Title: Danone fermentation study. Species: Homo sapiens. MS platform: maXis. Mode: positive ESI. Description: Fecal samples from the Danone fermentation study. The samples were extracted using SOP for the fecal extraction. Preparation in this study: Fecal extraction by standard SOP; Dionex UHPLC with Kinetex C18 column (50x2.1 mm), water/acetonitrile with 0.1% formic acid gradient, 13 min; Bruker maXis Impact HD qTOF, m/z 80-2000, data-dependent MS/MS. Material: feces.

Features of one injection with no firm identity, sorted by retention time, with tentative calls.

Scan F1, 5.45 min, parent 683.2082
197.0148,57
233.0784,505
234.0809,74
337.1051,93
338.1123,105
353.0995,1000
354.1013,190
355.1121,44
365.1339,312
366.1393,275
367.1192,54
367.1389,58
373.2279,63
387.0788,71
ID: Tentative composition C36H36NaO12+. This scan alone may not settle the call. Estimated probability 0.81.
Peaks: 233.0784 C11H14NaO4+; 338.1123 C18H19NaO5+•; 355.1121 C27H15O+; 367.1389 C18H23O8+

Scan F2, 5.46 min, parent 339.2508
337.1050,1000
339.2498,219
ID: Tentative composition C18H36NaO4+. This scan alone may not settle the call. Much of the strong signal is not assigned to this ion.

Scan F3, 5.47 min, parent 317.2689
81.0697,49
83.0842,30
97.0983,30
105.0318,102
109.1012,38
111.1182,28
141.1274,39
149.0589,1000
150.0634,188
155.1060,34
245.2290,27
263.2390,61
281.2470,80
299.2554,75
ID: Composition C18H37O4+; not identified further. This scan alone may not settle the call.

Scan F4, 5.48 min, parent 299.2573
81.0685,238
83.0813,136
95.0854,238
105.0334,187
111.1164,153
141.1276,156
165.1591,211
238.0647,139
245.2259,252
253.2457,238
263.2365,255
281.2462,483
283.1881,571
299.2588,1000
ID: Tentative composition C18H35O3+.

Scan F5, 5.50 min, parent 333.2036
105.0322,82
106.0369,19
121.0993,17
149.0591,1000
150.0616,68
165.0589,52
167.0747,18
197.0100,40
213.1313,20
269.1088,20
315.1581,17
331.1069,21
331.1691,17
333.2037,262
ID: Ion C20H29O4+, likely [M+H]+ of C20H28O4; structure open. This scan alone may not settle the call. Estimated probability 0.72.
Peaks: 149.0591 C9H9O2+; 333.2037 C20H29O4+ (precursor)

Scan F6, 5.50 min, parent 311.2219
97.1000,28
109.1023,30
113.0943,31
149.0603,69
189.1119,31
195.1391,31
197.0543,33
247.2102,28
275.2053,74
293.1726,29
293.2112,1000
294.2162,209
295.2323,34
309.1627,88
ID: Ion C18H31O4+, likely [M+H]+ of C18H30O4; structure open. This scan alone may not settle the call. Estimated probability 0.81.
Peaks: 149.0603 C9H9O2+; 293.2112 C18H29O3+
Chance of each structure for C18H30O4 [M+H]+: Plymuthipyranone B, CCCCCCCCCC1CC(=O)C(=C(O)CCC)C(=O)O1 (9%); 5-hydroxy-2-(1-hydroxydodecylidene)cyclohexane-1,3-dione, CCCCCCCCCCCC(O)=C1C(=O)CC(O)CC1=O (4%); 3-(1-hydroxyoctylidene)-6-pentyloxane-2,4-dione, CCCCCCCC(O)=C1C(=O)CC(CCCCC)OC1=O (3%); 3-(1-hydroxydecylidene)-6-propyloxane-2,4-dione, CCCCCCCCCC(O)=C1C(=O)CC(CCC)OC1=O (3%); something else (81%)

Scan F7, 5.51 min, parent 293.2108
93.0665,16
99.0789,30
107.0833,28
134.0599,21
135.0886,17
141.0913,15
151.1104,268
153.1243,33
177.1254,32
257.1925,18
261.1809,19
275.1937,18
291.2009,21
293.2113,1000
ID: Composition C18H29O3+; not identified further. This scan alone may not settle the call.

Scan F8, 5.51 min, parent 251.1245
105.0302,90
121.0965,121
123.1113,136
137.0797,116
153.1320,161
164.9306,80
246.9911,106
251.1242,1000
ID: Tentative composition C12H20NaO4+. This scan alone may not settle the call.

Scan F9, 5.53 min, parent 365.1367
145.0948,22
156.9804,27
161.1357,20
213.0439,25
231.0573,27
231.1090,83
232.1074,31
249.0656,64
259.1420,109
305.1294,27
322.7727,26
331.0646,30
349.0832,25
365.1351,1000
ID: Tentative composition C20H22NaO5+. This scan alone may not settle the call.

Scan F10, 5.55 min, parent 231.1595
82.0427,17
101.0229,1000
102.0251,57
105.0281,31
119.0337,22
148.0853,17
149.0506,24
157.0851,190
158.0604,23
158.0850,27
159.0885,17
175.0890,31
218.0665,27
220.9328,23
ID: Tentatively Dibutyl succinate, CCCCOC(=O)CCC(=O)OCCCC (C12H22O4, [M+H]+). This scan alone may not settle the call. Estimated probability 0.69.
Peaks: 101.0229 C4H5O3+; 157.0851 C8H13O3+
Chance of each structure for C12H22O4 [M+H]+: Dibutyl succinate, CCCCOC(=O)CCC(=O)OCCCC (69%); Diisobutyl succinate, CC(C)COC(=O)CCC(=O)OCC(C)C (4%); something else (27%)

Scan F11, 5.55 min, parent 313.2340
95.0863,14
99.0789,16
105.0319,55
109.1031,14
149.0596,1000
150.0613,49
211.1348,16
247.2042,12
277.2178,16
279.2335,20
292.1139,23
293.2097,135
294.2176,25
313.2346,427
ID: Tentative composition C16H34NaO4+. Another ion of the same compound would help confirm this.

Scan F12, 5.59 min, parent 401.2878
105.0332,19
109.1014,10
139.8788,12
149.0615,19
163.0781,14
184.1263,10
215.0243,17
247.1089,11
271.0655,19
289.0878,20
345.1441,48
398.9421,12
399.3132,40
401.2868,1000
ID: Tentative composition C20H42NaO6+. Another ion of the same compound would help confirm this.

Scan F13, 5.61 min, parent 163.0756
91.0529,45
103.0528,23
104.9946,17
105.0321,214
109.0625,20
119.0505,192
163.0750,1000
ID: Composition C10H11O2+; not identified further. This scan alone may not settle the call.

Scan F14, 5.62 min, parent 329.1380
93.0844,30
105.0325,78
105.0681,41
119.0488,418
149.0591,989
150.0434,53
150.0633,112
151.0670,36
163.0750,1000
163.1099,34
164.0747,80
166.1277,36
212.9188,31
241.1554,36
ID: Tentatively 2-(2-benzoyloxyethoxy)ethyl 4-methylbenzoate, Cc1ccc(C(=O)OCCOCCOC(=O)c2ccccc2)cc1 (C19H20O5, [M+H]+). Likely class: Benzene and substituted derivatives. Estimated probability 0.59.
Peaks: 105.0325 C7H5O+; 119.0488 C8H7O+; 149.0591 C9H9O2+; 163.0750 C10H11O2+
Chance of each structure for C19H20O5 [M+H]+: 2-(2-benzoyloxyethoxy)ethyl 4-methylbenzoate, Cc1ccc(C(=O)OCCOCCOC(=O)c2ccccc2)cc1 (59%); something else (41%)

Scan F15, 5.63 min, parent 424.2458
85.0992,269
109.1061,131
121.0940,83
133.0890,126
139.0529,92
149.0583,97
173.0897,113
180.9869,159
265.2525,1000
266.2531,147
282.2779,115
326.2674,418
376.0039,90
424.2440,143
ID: Ion C19H39NO7P+, likely [M+H]+ of C19H38NO7P; structure open. This scan alone may not settle the call. Estimated probability 0.70.
Peaks: 133.0890 C9H11N+•; 265.2525 C18H33O+; 282.2779 C18H36NO+; 326.2674 C19H36NO3+; 424.2440 C19H39NO7P+ (precursor)
Chance of each structure for C19H38NO7P [M+H]+: 2-(hexadecanoylamino)-3-phosphonooxypropanoic acid, CCCCCCCCCCCCCCCC(=O)NC(COP(=O)(O)O)C(=O)O (24%); [(2S)-2-(dodecanoylamino)-3-phosphonooxypropyl] butanoate, CCCCCCCCCCCC(=O)NC(COC(=O)CCC)COP(=O)(O)O (5%); something else (71%)

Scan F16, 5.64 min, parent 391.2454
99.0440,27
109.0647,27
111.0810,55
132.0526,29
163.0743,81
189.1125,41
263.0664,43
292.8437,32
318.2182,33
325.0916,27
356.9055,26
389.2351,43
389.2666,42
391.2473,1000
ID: Fragments with one fitting formula: 111.0810 C7H11O+.

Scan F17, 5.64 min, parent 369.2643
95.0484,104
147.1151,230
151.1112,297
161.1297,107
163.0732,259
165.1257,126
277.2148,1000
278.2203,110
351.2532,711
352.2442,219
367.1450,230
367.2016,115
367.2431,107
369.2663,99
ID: Ion C21H37O5+, likely [M+H]+ of C21H36O5; structure open. Estimated probability 0.75.
Peaks: 95.0484 C6H7O+; 151.1112 C10H15O+; 277.2148 C18H29O2+; 351.2532 C21H35O4+; 369.2663 C21H37O5+ (precursor)

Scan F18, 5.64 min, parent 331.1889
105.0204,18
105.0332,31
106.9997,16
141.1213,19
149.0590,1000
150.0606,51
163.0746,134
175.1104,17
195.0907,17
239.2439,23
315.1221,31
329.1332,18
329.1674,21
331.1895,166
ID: Tentative composition C20H27O4+. This scan alone may not settle the call. Estimated probability 0.87.
Peaks: 149.0590 C9H9O2+; 163.0746 C10H11O2+; 331.1895 C20H27O4+ (precursor)

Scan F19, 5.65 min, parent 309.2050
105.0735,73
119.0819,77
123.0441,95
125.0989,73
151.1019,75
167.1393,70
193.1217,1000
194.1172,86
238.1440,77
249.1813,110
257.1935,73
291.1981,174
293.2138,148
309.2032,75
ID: Likely the lipid FA 18:4;O2 (C18H28O4, [M+H]+). This scan alone may not settle the call. Estimated probability 0.77.
Peaks: 123.0441 C7H7O2+; 193.1217 C12H17O2+; 309.2032 C18H29O4+ (precursor)

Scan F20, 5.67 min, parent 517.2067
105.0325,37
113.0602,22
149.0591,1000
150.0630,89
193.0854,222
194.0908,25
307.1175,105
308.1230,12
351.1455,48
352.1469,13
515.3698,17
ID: Tentative composition C27H33O10+. Likely class: Benzene and substituted derivatives. Estimated probability 0.90.
Peaks: 149.0591 C9H9O2+; 193.0854 C11H13O3+; 307.1175 C16H19O6+
Chance of each structure for C27H32O10 [M+H]+: O=C(CCCC(=O)OCCOCCOC(=O)c1ccccc1)OCCOCCOC(=O)c1ccccc1 (in silico) (15%); CC(C)(C(=O)OCCOCCOC(=O)c1ccccc1)C(=O)OCCOCCOC(=O)c1ccccc1 (in silico) (3%); something else (82%)

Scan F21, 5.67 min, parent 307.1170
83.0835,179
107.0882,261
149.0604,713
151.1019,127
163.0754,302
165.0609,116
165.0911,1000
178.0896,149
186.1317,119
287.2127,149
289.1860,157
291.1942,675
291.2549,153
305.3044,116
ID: Tentative composition C16H19O6+.

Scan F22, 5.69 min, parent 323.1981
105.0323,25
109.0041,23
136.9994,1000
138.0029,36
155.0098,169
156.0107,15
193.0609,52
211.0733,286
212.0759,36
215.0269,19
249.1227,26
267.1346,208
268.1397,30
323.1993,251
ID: Likely butyl 3-dibutoxyphosphorylpropanoate, CCCCOC(=O)CCP(=O)(OCCCC)OCCCC (C15H31O5P, [M+H]+). Likely class: Organic phosphonic acids and derivatives. Estimated probability 0.73.
Peaks: 136.9994 C3H6O4P+; 155.0098 C3H8O5P+; 211.0733 C7H16O5P+; 267.1346 C11H24O5P+; 323.1993 C15H32O5P+ (precursor)
Chance of each structure for C15H31O5P [M+H]+: butyl 3-dibutoxyphosphorylpropanoate, CCCCOC(=O)CCP(=O)(OCCCC)OCCCC (73%); something else (27%)

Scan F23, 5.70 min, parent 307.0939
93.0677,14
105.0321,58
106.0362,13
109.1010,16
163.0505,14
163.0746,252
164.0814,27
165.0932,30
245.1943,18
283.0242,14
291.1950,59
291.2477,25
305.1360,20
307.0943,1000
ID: Ion C17H16NaO4+, likely [M+Na]+ of C17H16O4; structure open. Estimated probability 0.73.
Peaks: 163.0746 C10H11O2+; 307.0943 C17H16NaO4+ (precursor)
Chance of each structure for C17H16O4 [M+Na]+: CC(COC(=O)c1ccccc1)OC(=O)c1ccccc1 (24%); 3-benzoyloxypropyl benzoate, O=C(OCCCOC(=O)c1ccccc1)c1ccccc1 (15%); something else (61%)

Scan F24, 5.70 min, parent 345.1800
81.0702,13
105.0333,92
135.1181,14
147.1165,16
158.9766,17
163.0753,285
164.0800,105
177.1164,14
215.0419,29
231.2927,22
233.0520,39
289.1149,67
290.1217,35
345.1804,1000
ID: Ion C19H25N2O4+, likely [M+H]+ of C19H24N2O4; structure open. This scan alone may not settle the call. Estimated probability 0.78.
Peaks: 81.0702 C6H9+; 105.0333 C7H5O+; 147.1165 C11H15+; 163.0753 C10H11O2+; 345.1804 C19H25N2O4+ (precursor)

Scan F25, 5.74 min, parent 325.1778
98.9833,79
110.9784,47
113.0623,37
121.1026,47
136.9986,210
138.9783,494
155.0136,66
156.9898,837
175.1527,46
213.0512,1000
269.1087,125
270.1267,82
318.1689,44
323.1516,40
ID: Tentative composition C14H30O6P+. This scan alone may not settle the call. Estimated probability 0.80.
Peaks: 98.9833 H4O4P+; 136.9986 C3H6O4P+; 138.9783 C2H4O5P+; 156.9898 C2H6O6P+; 213.0512 C6H14O6P+

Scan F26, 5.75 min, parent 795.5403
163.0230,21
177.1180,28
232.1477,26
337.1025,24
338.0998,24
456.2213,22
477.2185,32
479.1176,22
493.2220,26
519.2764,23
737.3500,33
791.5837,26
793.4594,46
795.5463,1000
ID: Tentative composition C39H80NaO14+. Another ion of the same compound would help confirm this.

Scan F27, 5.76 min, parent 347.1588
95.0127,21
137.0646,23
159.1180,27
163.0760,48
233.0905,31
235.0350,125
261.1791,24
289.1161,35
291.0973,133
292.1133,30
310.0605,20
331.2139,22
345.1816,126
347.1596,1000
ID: Tentative composition C14H29NaO6P+. This scan alone may not settle the call.

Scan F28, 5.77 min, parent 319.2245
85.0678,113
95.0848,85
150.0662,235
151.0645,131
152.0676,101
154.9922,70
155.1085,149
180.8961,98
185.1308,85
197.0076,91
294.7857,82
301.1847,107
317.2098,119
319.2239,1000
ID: Tentative composition C18H32NaO3+. This scan alone may not settle the call.

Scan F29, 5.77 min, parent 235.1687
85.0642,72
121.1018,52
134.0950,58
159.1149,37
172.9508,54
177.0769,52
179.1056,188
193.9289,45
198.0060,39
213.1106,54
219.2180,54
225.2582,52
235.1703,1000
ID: Ion C15H23O2+, likely [M+H]+ of C15H22O2; structure open.
